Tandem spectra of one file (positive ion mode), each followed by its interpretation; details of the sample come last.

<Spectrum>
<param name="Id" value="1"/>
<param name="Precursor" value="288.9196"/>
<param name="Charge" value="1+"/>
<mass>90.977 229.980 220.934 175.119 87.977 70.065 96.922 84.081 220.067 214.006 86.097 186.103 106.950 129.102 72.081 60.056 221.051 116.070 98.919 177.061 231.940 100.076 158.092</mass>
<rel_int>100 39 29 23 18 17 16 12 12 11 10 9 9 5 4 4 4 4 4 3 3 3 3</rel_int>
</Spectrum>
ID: Likely inorganic or metal-containing ion. This scan alone may not settle the call. Elutes at 0.3 min.

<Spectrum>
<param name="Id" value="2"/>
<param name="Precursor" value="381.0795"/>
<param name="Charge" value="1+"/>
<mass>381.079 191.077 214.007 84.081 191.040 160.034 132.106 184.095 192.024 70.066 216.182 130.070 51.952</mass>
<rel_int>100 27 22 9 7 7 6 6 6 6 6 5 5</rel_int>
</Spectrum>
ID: Likely inorganic or metal-containing ion. This scan alone may not settle the call. Elutes at 0.3 min.

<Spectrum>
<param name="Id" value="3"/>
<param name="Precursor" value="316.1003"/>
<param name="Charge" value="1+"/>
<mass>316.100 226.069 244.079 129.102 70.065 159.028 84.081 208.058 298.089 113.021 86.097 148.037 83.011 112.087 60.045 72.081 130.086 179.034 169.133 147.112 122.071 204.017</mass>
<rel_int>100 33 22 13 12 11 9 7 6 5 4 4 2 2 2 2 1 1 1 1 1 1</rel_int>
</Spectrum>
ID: [M+Na]+ of C11H19NO8; best candidate, uncertain: N-Acetylmuramic Acid, CC(=O)NC1C(O)OC(CO)C(O)C1OC(C)C(=O)O. Class: Organooxygen compounds. Elutes at 0.4 min.
Fragment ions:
- m/z 60.045 C2H6NO+
- m/z 70.065 C4H8N+
- m/z 72.081 C4H10N+
- m/z 83.011 C2H4NaO2+
- m/z 84.081 C5H10N+
- m/z 86.097 C5H12N+
- m/z 113.021 C3H6NaO3+
- m/z 130.086 C6H12NO2+ (loss of C5H7NaO6)
- m/z 148.037 C6H7NNaO2+ (loss of C5H12O6)
- m/z 208.058 C8H11NNaO4+ (loss of C3H8O4)
- m/z 226.069 C8H13NNaO5+ (loss of C3H6O3)
- m/z 244.079 C8H15NNaO6+ (loss of C3H4O2)
- m/z 298.089 C11H17NNaO7+ (loss of H2O)
- m/z 316.100 C11H19NNaO8+ (precursor)
Structure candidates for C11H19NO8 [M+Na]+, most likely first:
- 0.74 N-Acetylmuramic Acid, CC(=O)NC1C(O)OC(CO)C(O)C1OC(C)C(=O)O
- 0.26 something else

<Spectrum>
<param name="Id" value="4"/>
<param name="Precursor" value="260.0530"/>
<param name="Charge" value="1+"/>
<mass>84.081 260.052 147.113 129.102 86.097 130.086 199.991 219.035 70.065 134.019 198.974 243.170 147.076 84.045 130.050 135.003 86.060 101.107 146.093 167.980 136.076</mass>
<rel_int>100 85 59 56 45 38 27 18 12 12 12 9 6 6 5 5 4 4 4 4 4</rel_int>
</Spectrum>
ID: Best ion formula, uncertain: C11H11NNaO5+. This ion alone may not settle the call. Elutes at 0.3 min.

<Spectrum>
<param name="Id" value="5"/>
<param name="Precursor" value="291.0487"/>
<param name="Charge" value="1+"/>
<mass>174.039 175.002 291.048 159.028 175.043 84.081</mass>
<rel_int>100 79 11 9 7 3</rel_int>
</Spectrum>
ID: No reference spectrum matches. Tentative formulas, best first: C8H12N4O6P+ (91% of fragment height). Elutes at 0.4 min.

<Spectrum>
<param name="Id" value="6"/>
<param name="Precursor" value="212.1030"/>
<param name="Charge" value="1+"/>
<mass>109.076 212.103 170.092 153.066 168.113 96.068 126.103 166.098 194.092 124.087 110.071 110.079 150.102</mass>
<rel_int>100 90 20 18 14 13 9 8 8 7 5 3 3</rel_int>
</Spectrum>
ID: [M+H]+ of C9H13N3O3, probably N-Acetyl-3-methylhistidine, CC(=O)NC(Cc1cncn1C)C(=O)O. Class: Carboxylic acids and derivatives. Elutes at 0.2 min.
Fragment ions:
- m/z 109.076 C6H9N2+ (loss of C3H5NO3)
- m/z 110.071 C5H8N3+ histidine immonium
- m/z 124.087 C6H10N3+ (loss of C3H4O3)
- m/z 126.103 C6H12N3+ (loss of C3H2O3)
- m/z 153.066 C7H9N2O2+ (loss of C2H5NO)
- m/z 166.098 C8H12N3O+ (loss of CH2O2)
- m/z 168.113 C8H14N3O+ (loss of CO2)
- m/z 170.092 C7H12N3O2+ (loss of C2H2O)
- m/z 194.092 C9H12N3O2+ (loss of H2O)
- m/z 212.103 C9H14N3O3+ (precursor)
Structure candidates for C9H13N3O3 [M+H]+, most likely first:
- 0.71 N-Acetyl-3-methylhistidine, CC(=O)NC(Cc1cncn1C)C(=O)O
- 0.07 N-Acetyl-1-methyl-histidine, CC(=O)NC(Cc1cn(C)cn1)C(=O)O
- 0.22 something else

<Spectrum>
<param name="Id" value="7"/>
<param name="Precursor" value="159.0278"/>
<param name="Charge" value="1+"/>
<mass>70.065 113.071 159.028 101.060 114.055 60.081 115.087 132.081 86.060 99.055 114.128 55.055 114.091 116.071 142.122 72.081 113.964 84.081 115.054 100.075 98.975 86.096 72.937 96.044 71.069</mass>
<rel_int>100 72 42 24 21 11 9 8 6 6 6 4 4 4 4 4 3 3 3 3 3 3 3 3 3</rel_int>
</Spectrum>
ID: Ion formula C5H4N4NaO+; adduct and structure open. May be an in-source fragment. Some main peaks are unassigned, so the spectrum may be mixed. Elutes at 0.4 min.

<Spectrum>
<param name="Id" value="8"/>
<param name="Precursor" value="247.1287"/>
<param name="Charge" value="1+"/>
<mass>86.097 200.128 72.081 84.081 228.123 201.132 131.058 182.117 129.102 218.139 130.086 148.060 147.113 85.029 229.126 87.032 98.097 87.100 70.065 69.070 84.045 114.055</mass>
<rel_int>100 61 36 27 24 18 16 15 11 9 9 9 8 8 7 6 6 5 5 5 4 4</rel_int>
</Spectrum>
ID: Tentatively aspartylleucine, CC(C)CC(NC(=O)C(N)CC(=O)O)C(=O)O or a related isomer (C10H18N2O5, [M+H]+). Elutes at 0.4 min.
Fragment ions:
- m/z 69.070 C5H9+ (loss of C5H10N2O5)
- m/z 70.065 C4H8N+ (loss of C6H11NO5)
- m/z 72.081 C4H10N+ (loss of C6H9NO5)
- m/z 84.045 C4H6NO+ (loss of C6H13NO4)
- m/z 84.081 C5H10N+ (loss of C5H9NO5)
- m/z 85.029 C4H5O2+ (loss of C6H14N2O3)
- m/z 86.097 C5H12N+ (loss of C5H7NO5)
- m/z 98.097 C6H12N+ (loss of C4H7NO5)
- m/z 114.055 C5H8NO2+ (loss of C5H11NO3)
- m/z 129.102 C6H13N2O+ (loss of C4H6O4)
- m/z 130.086 C6H12NO2+ (loss of C4H7NO3)
- m/z 147.113 C6H15N2O2+ (loss of C4H4O3)
- m/z 148.060 C5H10NO4+ (loss of C5H9NO)

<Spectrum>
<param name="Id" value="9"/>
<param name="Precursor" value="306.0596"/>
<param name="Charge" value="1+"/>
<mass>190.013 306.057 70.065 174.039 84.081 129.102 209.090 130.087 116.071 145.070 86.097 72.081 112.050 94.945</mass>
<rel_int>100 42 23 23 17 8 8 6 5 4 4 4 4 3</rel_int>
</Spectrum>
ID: Tentatively Adenosine, Nc1ncnc2c1ncn2C1OC(CO)C(O)C1O or a related isomer (C10H13N5O4, [M+K]+). This ion alone may not settle the call. Elutes at 0.4 min.
Fragment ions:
- m/z 70.065 C4H8N+
- m/z 84.081 C5H10N+
- m/z 116.071 C5H10NO2+ (loss of C5H3KN4O2)
- m/z 130.087 C6H12NO2+ (loss of C4HKN4O2)
- m/z 306.057 C10H13KN5O4+ (precursor)

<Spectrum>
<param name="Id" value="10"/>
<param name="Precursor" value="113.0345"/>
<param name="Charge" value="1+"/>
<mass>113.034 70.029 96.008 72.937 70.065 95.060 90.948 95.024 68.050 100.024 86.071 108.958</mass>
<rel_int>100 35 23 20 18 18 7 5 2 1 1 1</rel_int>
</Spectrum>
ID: [M+H]+ of C4H4N2O2, probably Uracil, O=c1cc[nH]c(=O)[nH]1. Elutes at 0.3 min.

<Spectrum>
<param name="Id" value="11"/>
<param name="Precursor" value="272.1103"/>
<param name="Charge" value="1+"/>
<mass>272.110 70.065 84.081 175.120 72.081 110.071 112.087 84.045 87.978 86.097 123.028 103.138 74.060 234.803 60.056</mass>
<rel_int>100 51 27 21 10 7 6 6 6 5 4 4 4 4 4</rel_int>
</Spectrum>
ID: Best ion formula, uncertain: C10H19NNaO6+. This ion alone may not settle the call. Elutes at 0.4 min.
Fragment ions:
- m/z 70.065 C4H8N+
- m/z 72.081 C4H10N+
- m/z 74.060 C3H8NO+ (loss of C7H11NaO5)
- m/z 84.045 C4H6NO+ (loss of C6H13NaO5)
- m/z 84.081 C5H10N+ (loss of C5H9NaO6)
- m/z 86.097 C5H12N+ (loss of C5H7NaO6)
- m/z 123.028 C3H7O5+ (loss of C7H12NNaO)
- m/z 272.110 C10H19NNaO6+ (precursor)

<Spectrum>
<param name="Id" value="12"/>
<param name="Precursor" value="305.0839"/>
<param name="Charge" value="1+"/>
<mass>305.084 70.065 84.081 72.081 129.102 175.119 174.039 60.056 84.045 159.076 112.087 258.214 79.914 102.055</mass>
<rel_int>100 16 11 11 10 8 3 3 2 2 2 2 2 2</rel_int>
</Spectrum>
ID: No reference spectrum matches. Tentative formulas, best first: C8H13N6O7+ (80% of fragment height). Low-mass fragments fit 159.076 C6H11N2O3+, 112.087 C5H10N3+, 102.055 C4H8NO2+, 84.081 C5H10N+, 84.045 C4H6NO+, 72.081 C4H10N+, 70.065 C4H8N+. Commonly read as 84.081 (lysine or pipecolate immonium), 70.065 (proline immonium), though other structures fit. Elutes at 0.3 min.

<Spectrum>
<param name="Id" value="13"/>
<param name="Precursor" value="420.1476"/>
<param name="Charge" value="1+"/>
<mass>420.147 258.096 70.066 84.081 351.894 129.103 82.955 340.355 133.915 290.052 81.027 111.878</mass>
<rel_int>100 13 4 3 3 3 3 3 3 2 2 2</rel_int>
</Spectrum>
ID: Best ion formula, uncertain: C15H27NNaO11+. This scan alone may not settle the call. Elutes at 0.4 min.

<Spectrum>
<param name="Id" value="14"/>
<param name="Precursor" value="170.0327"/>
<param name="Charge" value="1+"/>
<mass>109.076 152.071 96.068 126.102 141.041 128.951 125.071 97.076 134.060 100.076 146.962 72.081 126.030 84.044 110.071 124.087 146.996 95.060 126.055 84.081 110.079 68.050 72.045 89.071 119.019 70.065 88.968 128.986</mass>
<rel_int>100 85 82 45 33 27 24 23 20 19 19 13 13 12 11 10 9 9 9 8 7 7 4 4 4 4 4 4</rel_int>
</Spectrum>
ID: Likely inorganic or metal-containing ion. This scan alone may not settle the call. Elutes at 0.3 min.

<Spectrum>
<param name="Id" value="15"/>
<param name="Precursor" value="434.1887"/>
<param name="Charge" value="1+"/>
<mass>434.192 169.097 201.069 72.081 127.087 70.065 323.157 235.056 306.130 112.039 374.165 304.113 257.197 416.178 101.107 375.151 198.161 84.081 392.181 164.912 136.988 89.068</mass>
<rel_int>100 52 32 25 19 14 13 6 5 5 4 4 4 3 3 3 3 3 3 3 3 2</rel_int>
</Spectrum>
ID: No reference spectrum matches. Formula: undetermined. Low-mass fragments fit 169.097 C8H13N2O2+, 127.087 C6H11N2O+, 112.039 C5H6NO2+, 84.081 C5H10N+, 72.081 C4H10N+, 70.065 C4H8N+. Commonly read as 70.065 (proline immonium), though other structures fit. Elutes at 0.4 min.

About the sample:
Species: Rattus norvegicus
Mass spectrometer: Q Exactive
Preparation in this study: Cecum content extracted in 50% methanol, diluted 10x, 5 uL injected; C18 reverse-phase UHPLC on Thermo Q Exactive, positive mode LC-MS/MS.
Material: cecum
Extract: 50% MeOH
Setting: site NY
Method: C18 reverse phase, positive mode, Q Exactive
Title: CMI - SEED - Cecum Metabolomics
MassIVE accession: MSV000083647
